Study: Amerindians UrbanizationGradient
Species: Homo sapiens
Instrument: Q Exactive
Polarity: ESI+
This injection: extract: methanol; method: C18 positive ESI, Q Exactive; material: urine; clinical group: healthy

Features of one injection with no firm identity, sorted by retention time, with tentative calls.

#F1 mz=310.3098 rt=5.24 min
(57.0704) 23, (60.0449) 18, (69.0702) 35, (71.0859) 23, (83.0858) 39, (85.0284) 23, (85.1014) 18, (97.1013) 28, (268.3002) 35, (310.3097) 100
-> Tentative composition C20H40NO+.
Fragment ions: 310.3097 C20H40NO+ (precursor) | 268.3002 C18H38N+ (C2H2O lost) | 97.1013 C7H13+ | 85.1014 C6H13+ | 83.0858 C6H11+ | 71.0859 C5H11+ | 69.0702 C5H9+ | 60.0449 C2H6NO+ | 57.0704 C4H9+

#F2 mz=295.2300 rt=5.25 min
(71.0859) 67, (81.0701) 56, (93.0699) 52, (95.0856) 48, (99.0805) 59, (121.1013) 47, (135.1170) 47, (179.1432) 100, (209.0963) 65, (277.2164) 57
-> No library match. No formula scored well. By mass alone: 95.0856 C7H11+, 93.0699 C7H9+, 81.0701 C6H9+, 71.0859 C5H11+.

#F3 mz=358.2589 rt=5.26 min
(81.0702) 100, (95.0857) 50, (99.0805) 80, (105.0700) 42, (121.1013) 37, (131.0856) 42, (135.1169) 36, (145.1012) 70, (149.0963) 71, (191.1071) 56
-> C19H36NO5+; most likely C19H32O5 as [M+NH4]+. No structure assigned.
Fragment ions: 191.1071 C12H15O2+ | 149.0963 C10H13O+ | 145.1012 C11H13+ | 135.1169 C10H15+ | 131.0856 C10H11+ | 121.1013 C9H13+ | 105.0700 C8H9+ | 99.0805 C6H11O+ | 95.0857 C7H11+ | 81.0702 C6H9+

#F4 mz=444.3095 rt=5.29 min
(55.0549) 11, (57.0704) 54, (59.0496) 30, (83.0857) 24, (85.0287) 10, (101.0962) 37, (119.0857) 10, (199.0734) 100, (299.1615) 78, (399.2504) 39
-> C20H47NO7P+; most likely C20H43O7P as [M+NH4]+. No structure assigned.
Fragment ions: 399.2504 C18H40O7P+ (C2H7N lost) | 299.1615 C12H28O6P+ | 199.0734 C6H16O5P+ | 119.0857 C9H11+ | 101.0962 C6H13O+ | 85.0287 C4H5O2+ | 83.0857 C6H11+ | 59.0496 C3H7O+ | 57.0704 C4H9+ | 55.0549 C4H7+

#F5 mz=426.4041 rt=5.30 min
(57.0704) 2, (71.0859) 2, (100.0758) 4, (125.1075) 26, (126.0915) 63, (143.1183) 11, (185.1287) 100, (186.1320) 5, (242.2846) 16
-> Tentative composition C25H52N3O2+. A better scan would help confirm this.
Fragment ions: 242.2846 C16H36N+ | 185.1287 C9H17N2O2+ | 143.1183 C7H15N2O+ | 126.0915 C7H12NO+ | 125.1075 C7H13N2+ | 100.0758 C5H10NO+

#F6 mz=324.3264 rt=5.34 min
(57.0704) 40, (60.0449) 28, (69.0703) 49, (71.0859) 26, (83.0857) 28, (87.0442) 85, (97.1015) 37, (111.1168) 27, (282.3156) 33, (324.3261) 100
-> Tentative composition C21H42NO+. Another ion of the same compound would help confirm this.
Fragment ions: 324.3261 C21H42NO+ (precursor) | 282.3156 C19H40N+ (C2H2O lost) | 111.1168 C8H15+ | 97.1015 C7H13+ | 83.0857 C6H11+ | 71.0859 C5H11+ | 69.0703 C5H9+ | 60.0449 C2H6NO+ | 57.0704 C4H9+

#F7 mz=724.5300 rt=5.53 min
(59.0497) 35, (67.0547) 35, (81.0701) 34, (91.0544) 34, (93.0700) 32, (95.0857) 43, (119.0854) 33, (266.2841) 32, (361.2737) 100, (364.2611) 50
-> Ion formula C41H75NO7P+; adduct and structure open. Class: Glycerophospholipids. A better scan would help confirm this.
Fragment ions: 364.2611 C18H39NO4P+ | 361.2737 C23H37O3+ | 266.2841 C18H36N+ | 119.0854 C9H11+ | 95.0857 C7H11+ | 93.0700 C7H9+ | 91.0544 C7H7+ | 81.0701 C6H9+ | 67.0547 C5H7+ | 59.0497 C3H7O+

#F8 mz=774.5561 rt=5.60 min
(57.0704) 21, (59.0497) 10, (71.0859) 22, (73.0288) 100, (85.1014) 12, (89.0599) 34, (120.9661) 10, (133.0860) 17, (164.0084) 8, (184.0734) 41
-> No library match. No formula scored well. By mass alone: 89.0599 C4H9O2+, 85.1014 C6H13+, 73.0288 C3H5O2+, 71.0859 C5H11+, 59.0497 C3H7O+, 57.0704 C4H9+.

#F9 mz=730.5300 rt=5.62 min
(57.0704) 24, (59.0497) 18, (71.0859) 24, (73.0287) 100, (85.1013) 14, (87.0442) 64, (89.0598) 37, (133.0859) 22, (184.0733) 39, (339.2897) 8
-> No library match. Ranked ion formulas (unconfirmed): C40H76NO8S+ 0.52. The first would be C40H75NO8S as [M+H]+. If C40H76NO8S+: fragment formulas: 339.2897 C21H39O3+, 87.0442 C4H7O2+, 85.1013 C6H13+, 73.0287 C3H5O2+, 71.0859 C5H11+, 59.0497 C3H7O+, 57.0704 C4H9+.

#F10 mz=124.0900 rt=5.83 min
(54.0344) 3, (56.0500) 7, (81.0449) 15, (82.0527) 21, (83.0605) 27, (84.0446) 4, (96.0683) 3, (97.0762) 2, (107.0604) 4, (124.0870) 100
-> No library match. No formula scored well.

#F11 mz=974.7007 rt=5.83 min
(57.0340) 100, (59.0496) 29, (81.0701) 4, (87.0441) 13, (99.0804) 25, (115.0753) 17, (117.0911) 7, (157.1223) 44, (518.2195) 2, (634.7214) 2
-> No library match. No formula scored well. By mass alone: 87.0441 C4H7O2+, 59.0496 C3H7O+, 57.0340 C3H5O+.

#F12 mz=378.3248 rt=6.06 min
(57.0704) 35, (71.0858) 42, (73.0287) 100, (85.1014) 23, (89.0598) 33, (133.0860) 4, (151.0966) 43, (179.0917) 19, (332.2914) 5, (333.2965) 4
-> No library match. No formula scored well. By mass alone: 89.0598 C4H9O2+, 85.1014 C6H13+, 73.0287 C3H5O2+, 71.0858 C5H11+, 57.0704 C4H9+.

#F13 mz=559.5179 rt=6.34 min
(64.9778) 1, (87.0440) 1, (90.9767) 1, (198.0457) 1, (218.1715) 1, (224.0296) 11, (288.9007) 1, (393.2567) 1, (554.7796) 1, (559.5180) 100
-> Ion formula C34H68N2NaO2+; adduct and structure open. Another ion of the same compound would help confirm this.

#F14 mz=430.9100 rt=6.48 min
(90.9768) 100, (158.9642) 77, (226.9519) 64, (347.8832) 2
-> Reads as inorganic or metal-containing ion.

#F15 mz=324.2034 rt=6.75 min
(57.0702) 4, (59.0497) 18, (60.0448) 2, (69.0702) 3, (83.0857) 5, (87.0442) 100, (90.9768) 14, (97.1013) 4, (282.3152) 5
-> C14H30NO7+; most likely C14H26O7 as [M+NH4]+. No structure assigned.
Fragment ions: 97.1013 C7H13+ | 87.0442 C4H7O2+ | 83.0857 C6H11+ | 59.0497 C3H7O+

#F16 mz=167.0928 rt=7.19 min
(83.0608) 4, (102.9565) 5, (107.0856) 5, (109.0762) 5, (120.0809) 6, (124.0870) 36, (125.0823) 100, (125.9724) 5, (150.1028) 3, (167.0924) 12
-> Tentative composition C7H11N4O+.
Structure candidates for C7H10N4O [M+H]+, most likely first: CC(=O)Nc1nc(C)nc(C)n1 (in silico): 0.13 | CC(=O)Nc1ncc(C)c(N)n1 (in silico): 0.03 | none of these: 0.84
Fragment ions: 167.0924 C7H11N4O+ (precursor) | 125.0823 C5H9N4+ (C2H2O lost) | 124.0870 C6H10N3+ (HNCO lost) | 109.0762 C6H9N2+ (CH2N2O lost) | 83.0608 C4H7N2+ (C3H4N2O lost)

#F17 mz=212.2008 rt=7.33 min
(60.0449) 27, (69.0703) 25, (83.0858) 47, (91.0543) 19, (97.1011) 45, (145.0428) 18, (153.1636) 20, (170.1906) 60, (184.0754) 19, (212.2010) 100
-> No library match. Ranked ion formulas (unconfirmed): C13H26NO+ 0.74. The first would be C13H25NO as [M+H]+. If C13H26NO+: peaks explained: 170.1906 C11H24N+, 153.1636 C11H21+, 97.1011 C7H13+, 91.0543 C7H7+, 83.0858 C6H11+, 69.0703 C5H9+, 60.0449 C2H6NO+. Mass differences fit C2H2O to 170.1906.

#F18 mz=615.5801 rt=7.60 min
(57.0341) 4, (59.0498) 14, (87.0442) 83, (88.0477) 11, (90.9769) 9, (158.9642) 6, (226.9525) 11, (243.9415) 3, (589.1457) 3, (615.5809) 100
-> Reads as inorganic or metal-containing ion. A better scan would help confirm this.

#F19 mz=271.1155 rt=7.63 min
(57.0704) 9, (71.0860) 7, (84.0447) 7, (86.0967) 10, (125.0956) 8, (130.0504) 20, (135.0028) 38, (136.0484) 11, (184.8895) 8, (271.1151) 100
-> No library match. No formula scored well. By mass alone: 86.0967 C5H12N+, 84.0447 C4H6NO+, 71.0860 C5H11+, 57.0704 C4H9+.

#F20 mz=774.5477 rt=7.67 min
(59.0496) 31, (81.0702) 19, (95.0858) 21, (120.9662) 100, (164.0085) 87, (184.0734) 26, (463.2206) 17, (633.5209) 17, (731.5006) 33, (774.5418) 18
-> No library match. No formula scored well. By mass alone: 95.0858 C7H11+, 81.0702 C6H9+, 59.0496 C3H7O+.

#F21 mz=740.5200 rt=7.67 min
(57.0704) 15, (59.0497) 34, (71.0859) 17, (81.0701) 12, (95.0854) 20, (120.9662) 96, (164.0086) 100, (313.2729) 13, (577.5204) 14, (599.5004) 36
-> C39H76NNaO8P+; most likely C39H76NO8P as [M+Na]+. No structure assigned. Class: Glycerophospholipids.
Fragment ions: 599.5004 C37H68NaO4+ | 577.5204 C37H69O4+ | 313.2729 C19H37O3+ | 164.0086 C2H8NNaO4P+ | 95.0854 C7H11+ | 81.0701 C6H9+ | 71.0859 C5H11+ | 59.0497 C3H7O+ | 57.0704 C4H9+

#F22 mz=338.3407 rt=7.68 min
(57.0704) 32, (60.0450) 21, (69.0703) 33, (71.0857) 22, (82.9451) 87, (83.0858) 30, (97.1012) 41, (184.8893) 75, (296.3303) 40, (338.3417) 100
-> C22H44NO+; most likely C22H43NO as [M+H]+. No structure assigned.
Fragment ions: 338.3417 C22H44NO+ (precursor) | 296.3303 C20H42N+ (C2H2O lost) | 97.1012 C7H13+ | 83.0858 C6H11+ | 71.0857 C5H11+ | 69.0703 C5H9+ | 60.0450 C2H6NO+ | 57.0704 C4H9+

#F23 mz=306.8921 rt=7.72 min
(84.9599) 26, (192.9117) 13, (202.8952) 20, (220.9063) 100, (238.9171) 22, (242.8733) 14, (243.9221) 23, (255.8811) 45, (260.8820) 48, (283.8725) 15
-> Reads as inorganic or metal-containing ion.

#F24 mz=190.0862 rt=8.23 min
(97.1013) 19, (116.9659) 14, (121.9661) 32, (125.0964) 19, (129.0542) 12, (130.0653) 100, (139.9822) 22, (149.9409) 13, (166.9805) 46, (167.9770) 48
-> [M+H]+ of C11H11NO2; probably Indole-3-propionic acid, O=C(O)CCc1c[nH]c2ccccc12 or a near isomer. Some main peaks are unassigned, so the spectrum may be mixed.

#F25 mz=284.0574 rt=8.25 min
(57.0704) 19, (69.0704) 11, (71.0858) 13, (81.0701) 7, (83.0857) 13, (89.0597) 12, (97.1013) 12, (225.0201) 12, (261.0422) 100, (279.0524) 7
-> Reads as metal adduct ion.

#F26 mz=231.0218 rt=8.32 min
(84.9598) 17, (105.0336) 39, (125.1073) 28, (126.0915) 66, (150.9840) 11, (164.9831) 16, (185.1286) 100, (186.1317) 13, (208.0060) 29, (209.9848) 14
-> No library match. No formula scored well.

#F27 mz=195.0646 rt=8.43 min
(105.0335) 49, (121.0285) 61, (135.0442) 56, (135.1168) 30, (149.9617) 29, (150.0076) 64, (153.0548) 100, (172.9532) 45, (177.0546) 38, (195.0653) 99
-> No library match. No formula scored well. Mass differences fit H2O to 177.0546, C2H2O to 153.0548, C2H7N to 150.0076, C2H4O2 to 135.0442. By mass alone: 153.0548 C8H9O3+.

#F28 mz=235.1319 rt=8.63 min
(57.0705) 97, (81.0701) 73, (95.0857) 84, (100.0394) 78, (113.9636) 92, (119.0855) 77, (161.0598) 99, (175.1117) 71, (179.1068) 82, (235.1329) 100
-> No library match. No formula scored well. Mass differences fit C2H4O2 to 175.1117. By mass alone: 119.0855 C9H11+, 95.0857 C7H11+, 81.0701 C6H9+, 57.0705 C4H9+.

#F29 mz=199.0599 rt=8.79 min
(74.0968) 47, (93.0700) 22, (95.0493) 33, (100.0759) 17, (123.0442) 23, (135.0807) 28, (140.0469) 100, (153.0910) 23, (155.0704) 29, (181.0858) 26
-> Tentatively Syringic acid, COc1cc(C(=O)O)cc(OC)c1O or a related isomer (C9H10O5, [M+H]+). Class: Benzene and substituted derivatives.
Structure candidates for C9H10O5 [M+H]+, most likely first: Syringic acid, COc1cc(C(=O)O)cc(OC)c1O: 0.21 | 3-Hydroxy-4,5-dimethoxybenzoic acid, COc1cc(C(=O)O)cc(O)c1OC: 0.11 | none of these: 0.68
Fragment ions: 155.0704 C8H11O3+ (CO2 lost) | 140.0469 C7H8O3+• | 123.0442 C7H7O2+ (C2H4O3 lost) | 95.0493 C6H7O+ | 93.0700 C7H9+

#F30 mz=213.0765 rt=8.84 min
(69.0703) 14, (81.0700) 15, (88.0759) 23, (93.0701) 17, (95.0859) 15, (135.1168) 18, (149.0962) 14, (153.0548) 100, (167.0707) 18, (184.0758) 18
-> C10H13O5+; most likely C10H12O5 as [M+H]+. No structure assigned. A better scan would help confirm this.
Fragment ions: 167.0707 C9H11O3+ (CH2O2 lost) | 153.0548 C8H9O3+ (C2H4O2 lost) | 95.0859 C7H11+ | 93.0701 C7H9+ | 81.0700 C6H9+ | 69.0703 C5H9+

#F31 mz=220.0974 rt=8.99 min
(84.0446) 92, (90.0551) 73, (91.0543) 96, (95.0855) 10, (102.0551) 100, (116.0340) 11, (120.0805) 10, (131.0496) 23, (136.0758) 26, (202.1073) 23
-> Tentative composition C12H14NO3+.
Fragment ions: 136.0758 C8H10NO+ (C4H4O2 lost) | 131.0496 C9H7O+ (C3H7NO2 lost) | 120.0805 C8H10N+ | 116.0340 C4H6NO3+ | 102.0551 C4H8NO2+ | 95.0855 C7H11+ | 91.0543 C7H7+ | 90.0551 C3H8NO2+ | 84.0446 C4H6NO+
